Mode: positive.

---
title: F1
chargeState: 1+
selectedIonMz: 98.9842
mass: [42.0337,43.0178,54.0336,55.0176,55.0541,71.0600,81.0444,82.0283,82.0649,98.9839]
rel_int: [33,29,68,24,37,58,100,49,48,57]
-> Ion formula probably H4O4P+. May be an in-source fragment. Much of the strong signal is not assigned to this ion. Observed at 321 s. CE 35.

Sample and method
Organism or sample type: Homo sapiens
Mass spectrometer: Thermo Orbitrap Fusion Lumos Tribrid
Study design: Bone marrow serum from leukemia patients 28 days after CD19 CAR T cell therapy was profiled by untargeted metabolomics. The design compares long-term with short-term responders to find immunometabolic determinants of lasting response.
Time: day 28 after CAR T infusion
Material: bone marrow serum
Method: HILIC positive
Clinical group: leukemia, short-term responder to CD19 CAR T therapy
Treatment: CD19 CAR T cell therapy
Project: Immunometabolic determinants of long-term response in bone marrow of the leukemia patients receiving CD19 CAR T cell therapy
Repository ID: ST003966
